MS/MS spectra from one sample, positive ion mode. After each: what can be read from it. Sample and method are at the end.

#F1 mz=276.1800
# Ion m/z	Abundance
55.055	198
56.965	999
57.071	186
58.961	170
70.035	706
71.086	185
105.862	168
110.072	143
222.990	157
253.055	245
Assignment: Tentative composition C13H26NO5+. A better scan would help confirm this. Elutes at 4.6 min.

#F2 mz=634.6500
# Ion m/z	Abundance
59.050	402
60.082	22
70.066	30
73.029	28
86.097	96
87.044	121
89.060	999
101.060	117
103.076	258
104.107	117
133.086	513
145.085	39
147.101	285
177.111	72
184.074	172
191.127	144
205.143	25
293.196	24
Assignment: Fragments with one fitting formula: 104.107 C5H14NO+, 89.060 C4H9O2+, 87.044 C4H7O2+, 86.097 C5H12N+, 59.050 C3H7O+. No confident formula. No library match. Elutes at 4.5 min.

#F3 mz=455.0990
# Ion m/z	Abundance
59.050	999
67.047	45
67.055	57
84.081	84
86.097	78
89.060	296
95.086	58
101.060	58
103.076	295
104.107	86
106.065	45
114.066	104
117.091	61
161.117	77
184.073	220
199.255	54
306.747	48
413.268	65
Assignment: Fragments with one fitting formula: 104.107 C5H14NO+, 95.086 C7H11+, 89.060 C4H9O2+, 86.097 C5H12N+, 84.081 C5H10N+, 67.055 C5H7+, 59.050 C3H7O+. No confident formula. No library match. Elutes at 4.6 min.

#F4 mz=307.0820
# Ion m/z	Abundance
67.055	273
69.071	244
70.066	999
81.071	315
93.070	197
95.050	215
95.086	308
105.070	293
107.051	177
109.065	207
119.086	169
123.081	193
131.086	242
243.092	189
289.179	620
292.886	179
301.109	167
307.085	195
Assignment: Fragments with one fitting formula: 131.086 C10H11+, 119.086 C9H11+, 105.070 C8H9+, 95.086 C7H11+, 93.070 C7H9+, 81.071 C6H9+, 70.066 C4H8N+, 69.071 C5H9+, 67.055 C5H7+. No confident formula. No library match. Elutes at 4.6 min.

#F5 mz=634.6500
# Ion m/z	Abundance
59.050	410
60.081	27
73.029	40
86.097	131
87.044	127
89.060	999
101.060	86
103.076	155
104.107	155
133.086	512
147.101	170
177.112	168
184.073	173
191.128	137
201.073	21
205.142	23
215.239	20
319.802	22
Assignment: Fragments with one fitting formula: 104.107 C5H14NO+, 89.060 C4H9O2+, 87.044 C4H7O2+, 86.097 C5H12N+, 59.050 C3H7O+. No confident formula. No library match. Elutes at 4.5 min.

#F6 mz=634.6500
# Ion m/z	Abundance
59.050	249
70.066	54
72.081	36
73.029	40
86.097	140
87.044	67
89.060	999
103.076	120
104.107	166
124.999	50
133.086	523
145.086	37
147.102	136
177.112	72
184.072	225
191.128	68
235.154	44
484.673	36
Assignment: Fragments with one fitting formula: 104.107 C5H14NO+, 89.060 C4H9O2+, 87.044 C4H7O2+, 86.097 C5H12N+, 70.066 C4H8N+, 59.050 C3H7O+. No confident formula. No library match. Elutes at 4.6 min.

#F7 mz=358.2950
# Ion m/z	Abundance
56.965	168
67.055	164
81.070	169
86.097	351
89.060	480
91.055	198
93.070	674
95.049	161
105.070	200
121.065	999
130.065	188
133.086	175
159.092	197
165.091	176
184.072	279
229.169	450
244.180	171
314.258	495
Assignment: The ion is C20H40NO4+. A better scan would help confirm this. Elutes at 4.5 min.
Assigned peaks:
- 67.055 C5H7+
- 81.070 C6H9+
- 86.097 C5H12N+
- 91.055 C7H7+
- 93.070 C7H9+
- 95.049 C6H7O+
- 105.070 C8H9+
- 121.065 C8H9O+
- 130.065 C9H8N+
- 165.091 C10H13O2+

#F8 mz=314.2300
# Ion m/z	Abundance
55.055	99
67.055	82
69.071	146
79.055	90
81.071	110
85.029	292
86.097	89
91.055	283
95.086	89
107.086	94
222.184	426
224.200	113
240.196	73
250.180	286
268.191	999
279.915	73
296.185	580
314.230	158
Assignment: Tentative composition C17H32NO4+. A better scan would help confirm this. Elutes at 4.5 min.
Assigned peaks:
- 55.055 C4H7+
- 67.055 C5H7+
- 69.071 C5H9+
- 79.055 C6H7+
- 81.071 C6H9+
- 85.029 C4H5O2+
- 86.097 C5H12N+
- 91.055 C7H7+
- 95.086 C7H11+
- 107.086 C8H11+
- 222.184 C14H24NO+ (C3H8O3 lost)
- 224.200 C14H26NO+ (C3H6O3 lost)
- 240.196 C14H26NO2+ (C3H6O2 lost)
- 250.180 C15H24NO2+ (C2H8O2 lost)
- 268.191 C15H26NO3+ (C2H6O lost)
- 314.230 C17H32NO4+ precursor

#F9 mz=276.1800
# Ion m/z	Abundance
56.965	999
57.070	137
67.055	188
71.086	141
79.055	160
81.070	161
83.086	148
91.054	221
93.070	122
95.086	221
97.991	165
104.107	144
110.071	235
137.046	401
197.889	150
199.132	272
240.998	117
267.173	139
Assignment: Fragments with one fitting formula: 104.107 C5H14NO+, 95.086 C7H11+, 83.086 C6H11+, 81.070 C6H9+, 79.055 C6H7+, 71.086 C5H11+, 67.055 C5H7+, 57.070 C4H9+. No confident formula. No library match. Elutes at 4.6 min.

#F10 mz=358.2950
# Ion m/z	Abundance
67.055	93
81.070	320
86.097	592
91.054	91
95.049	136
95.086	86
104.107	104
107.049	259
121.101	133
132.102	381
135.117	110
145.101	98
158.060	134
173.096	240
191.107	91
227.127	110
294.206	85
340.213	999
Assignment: Tentative composition C20H40NO4+. A better scan would help confirm this. Elutes at 4.6 min.
Assigned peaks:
- 67.055 C5H7+
- 81.070 C6H9+
- 86.097 C5H12N+
- 91.054 C7H7+
- 95.049 C6H7O+
- 95.086 C7H11+
- 104.107 C5H14NO+
- 107.049 C7H7O+
- 121.101 C9H13+
- 132.102 C6H14NO2+
- 135.117 C10H15+
- 145.101 C11H13+
- 173.096 C12H13O+
- 191.107 C12H15O2+

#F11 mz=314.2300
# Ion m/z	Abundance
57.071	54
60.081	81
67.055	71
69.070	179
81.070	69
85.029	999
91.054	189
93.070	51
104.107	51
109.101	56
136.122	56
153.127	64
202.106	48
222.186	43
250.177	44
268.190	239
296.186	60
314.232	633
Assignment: Tentative composition C17H32NO4+. Elutes at 4.6 min.
Assigned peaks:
- 57.071 C4H9+
- 60.081 C3H10N+
- 67.055 C5H7+
- 69.070 C5H9+
- 81.070 C6H9+
- 85.029 C4H5O2+
- 91.054 C7H7+
- 93.070 C7H9+
- 104.107 C5H14NO+
- 109.101 C8H13+
- 153.127 C10H17O+
- 222.186 C14H24NO+ (C3H8O3 lost)
- 268.190 C15H26NO3+ (C2H6O lost)
- 314.232 C17H32NO4+ precursor

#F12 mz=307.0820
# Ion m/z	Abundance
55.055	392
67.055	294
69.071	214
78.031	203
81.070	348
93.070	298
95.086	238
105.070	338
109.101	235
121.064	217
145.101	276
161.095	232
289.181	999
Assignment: Fragments with one fitting formula: 109.101 C8H13+, 95.086 C7H11+, 93.070 C7H9+, 81.070 C6H9+, 69.071 C5H9+, 67.055 C5H7+, 55.055 C4H7+. No confident formula. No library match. Elutes at 4.5 min.

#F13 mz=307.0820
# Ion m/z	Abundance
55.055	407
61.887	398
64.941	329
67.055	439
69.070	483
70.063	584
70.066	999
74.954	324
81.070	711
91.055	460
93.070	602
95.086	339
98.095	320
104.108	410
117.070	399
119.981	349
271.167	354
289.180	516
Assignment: Tentative composition C16H11N4O3+. This spectrum alone may not be enough to confirm it. Elutes at 4.6 min.

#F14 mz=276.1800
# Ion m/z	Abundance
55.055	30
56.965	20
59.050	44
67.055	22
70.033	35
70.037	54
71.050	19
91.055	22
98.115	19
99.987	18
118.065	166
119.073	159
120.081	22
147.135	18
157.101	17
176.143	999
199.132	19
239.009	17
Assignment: Tentative composition C13H26NO5+. A better scan would help confirm this. Elutes at 4.6 min.
Assigned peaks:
- 59.050 C3H7O+
- 118.065 C8H8N+
- 176.143 C12H18N+

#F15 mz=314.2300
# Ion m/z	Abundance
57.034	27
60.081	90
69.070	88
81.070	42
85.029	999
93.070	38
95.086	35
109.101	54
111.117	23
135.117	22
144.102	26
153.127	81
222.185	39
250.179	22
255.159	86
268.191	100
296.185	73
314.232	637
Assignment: Tentative composition C17H32NO4+. Elutes at 4.5 min.
Assigned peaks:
- 60.081 C3H10N+
- 69.070 C5H9+
- 81.070 C6H9+
- 85.029 C4H5O2+
- 109.101 C8H13+
- 153.127 C10H17O+
- 255.159 C14H23O4+ (C3H9N lost)
- 268.191 C15H26NO3+ (C2H6O lost)
- 314.232 C17H32NO4+ precursor

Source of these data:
Sample origin: Papio
Mass spectrometer: Q Exactive
Preparation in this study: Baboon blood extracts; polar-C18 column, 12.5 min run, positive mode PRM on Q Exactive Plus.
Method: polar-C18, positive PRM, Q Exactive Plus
Material: blood
Title: Massive UTEP BB Pos PRM 04192019
Repository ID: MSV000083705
